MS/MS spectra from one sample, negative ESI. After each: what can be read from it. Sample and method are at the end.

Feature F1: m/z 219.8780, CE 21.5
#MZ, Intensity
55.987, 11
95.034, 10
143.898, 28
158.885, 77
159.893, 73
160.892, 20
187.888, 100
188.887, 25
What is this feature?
Likely inorganic or metal-containing ion. Retention 8.4 min.

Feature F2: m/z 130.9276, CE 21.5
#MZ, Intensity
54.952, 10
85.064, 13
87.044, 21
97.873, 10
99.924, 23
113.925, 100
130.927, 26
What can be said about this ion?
Likely inorganic or metal-containing ion. Retention 8.4 min.

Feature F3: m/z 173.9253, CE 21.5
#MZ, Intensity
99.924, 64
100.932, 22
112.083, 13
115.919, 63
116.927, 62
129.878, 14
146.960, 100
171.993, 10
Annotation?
Likely inorganic or metal-containing ion. Retention 8.4 min.

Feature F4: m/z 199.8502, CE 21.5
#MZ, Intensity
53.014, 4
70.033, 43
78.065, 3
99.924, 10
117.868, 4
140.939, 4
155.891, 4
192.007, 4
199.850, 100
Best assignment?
Likely inorganic or metal-containing ion. A better scan would help confirm this. Retention 8.4 min.

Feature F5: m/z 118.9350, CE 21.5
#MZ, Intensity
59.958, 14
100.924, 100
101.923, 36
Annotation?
Likely inorganic or metal-containing ion. A better scan would help confirm this. The spectrum may be mixed. Retention 8.4 min.

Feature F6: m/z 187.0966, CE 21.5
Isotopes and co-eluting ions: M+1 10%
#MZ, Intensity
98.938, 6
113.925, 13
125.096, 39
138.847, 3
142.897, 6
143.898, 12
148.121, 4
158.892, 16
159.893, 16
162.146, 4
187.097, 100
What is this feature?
Likely inorganic or metal-containing ion. A better scan would help confirm this. Retention 8.4 min.

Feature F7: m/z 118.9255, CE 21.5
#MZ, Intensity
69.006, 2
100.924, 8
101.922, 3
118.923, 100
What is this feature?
Likely inorganic or metal-containing ion. A better scan would help confirm this. The spectrum may be mixed. Retention 8.4 min.

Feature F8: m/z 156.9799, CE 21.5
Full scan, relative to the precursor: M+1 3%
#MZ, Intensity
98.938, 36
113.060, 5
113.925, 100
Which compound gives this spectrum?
Likely inorganic or metal-containing ion. Retention 8.4 min.

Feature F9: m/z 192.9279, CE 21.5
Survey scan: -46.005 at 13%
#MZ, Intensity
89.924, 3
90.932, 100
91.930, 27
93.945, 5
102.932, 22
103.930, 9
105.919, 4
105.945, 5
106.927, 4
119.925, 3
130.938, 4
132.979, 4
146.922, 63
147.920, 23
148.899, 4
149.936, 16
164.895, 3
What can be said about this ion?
Likely inorganic or metal-containing ion. Retention 8.5 min.

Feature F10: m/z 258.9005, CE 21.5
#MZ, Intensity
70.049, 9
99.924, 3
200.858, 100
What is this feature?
Likely inorganic or metal-containing ion. Retention 8.5 min.

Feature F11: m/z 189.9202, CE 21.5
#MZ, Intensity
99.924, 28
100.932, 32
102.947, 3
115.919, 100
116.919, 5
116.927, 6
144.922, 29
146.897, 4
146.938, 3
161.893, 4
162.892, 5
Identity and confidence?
Likely inorganic or metal-containing ion. Retention 8.5 min.

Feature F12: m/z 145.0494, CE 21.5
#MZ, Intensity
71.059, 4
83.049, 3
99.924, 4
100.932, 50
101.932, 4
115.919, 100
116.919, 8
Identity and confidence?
Likely inorganic or metal-containing ion. The spectrum may be mixed. Retention 8.5 min.

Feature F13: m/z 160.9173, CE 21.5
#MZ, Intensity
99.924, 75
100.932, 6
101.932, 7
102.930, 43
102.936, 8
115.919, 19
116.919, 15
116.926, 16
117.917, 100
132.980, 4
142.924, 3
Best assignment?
Likely inorganic or metal-containing ion. The spectrum may be mixed. Retention 8.5 min.

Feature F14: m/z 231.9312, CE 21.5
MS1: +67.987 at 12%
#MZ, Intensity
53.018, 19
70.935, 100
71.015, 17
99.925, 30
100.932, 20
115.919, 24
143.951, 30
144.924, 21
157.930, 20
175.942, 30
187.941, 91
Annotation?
Likely inorganic or metal-containing ion. Retention 8.5 min.

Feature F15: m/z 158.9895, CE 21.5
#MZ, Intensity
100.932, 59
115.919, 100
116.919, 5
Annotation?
Likely inorganic or metal-containing ion. The spectrum may be mixed. Retention 8.5 min.

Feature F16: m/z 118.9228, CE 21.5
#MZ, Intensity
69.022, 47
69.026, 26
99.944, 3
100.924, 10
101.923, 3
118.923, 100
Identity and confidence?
Likely inorganic or metal-containing ion. A better scan would help confirm this. The spectrum may be mixed. Retention 8.5 min.

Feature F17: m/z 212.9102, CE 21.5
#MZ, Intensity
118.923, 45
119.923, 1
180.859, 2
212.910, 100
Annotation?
Likely inorganic or metal-containing ion. Retention 8.5 min.

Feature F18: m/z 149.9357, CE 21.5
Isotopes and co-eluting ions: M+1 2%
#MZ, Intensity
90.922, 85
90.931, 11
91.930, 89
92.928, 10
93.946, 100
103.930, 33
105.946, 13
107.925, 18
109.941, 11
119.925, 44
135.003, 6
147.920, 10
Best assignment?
Likely inorganic or metal-containing ion. Retention 8.5 min.

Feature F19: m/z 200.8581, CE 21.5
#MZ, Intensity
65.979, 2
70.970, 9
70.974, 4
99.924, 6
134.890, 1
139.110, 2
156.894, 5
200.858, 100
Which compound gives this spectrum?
Likely inorganic or metal-containing ion. A better scan would help confirm this. Retention 8.5 min.

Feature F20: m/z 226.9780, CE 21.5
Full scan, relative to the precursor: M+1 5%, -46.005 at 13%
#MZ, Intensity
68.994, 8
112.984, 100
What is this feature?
Likely inorganic or metal-containing ion. Retention 8.5 min.

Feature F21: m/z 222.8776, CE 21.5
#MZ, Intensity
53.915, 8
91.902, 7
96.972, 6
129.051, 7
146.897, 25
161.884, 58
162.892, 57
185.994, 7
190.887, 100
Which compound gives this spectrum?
Likely inorganic or metal-containing ion. Retention 8.5 min.

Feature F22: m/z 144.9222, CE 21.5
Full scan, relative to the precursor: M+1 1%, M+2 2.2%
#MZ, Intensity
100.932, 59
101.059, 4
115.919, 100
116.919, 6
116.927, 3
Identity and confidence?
Likely inorganic or metal-containing ion. Retention 8.5 min.

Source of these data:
Species: Solanum lycopersicum
Acquired on: Thermo Q Exactive Plus Orbitrap
Strain: Moneymaker
Extract: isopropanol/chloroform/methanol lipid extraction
Treatment: hypoxia (48 h waterlogging)
Material: roots
Method: C30 reversed phase, negative mode
Sample: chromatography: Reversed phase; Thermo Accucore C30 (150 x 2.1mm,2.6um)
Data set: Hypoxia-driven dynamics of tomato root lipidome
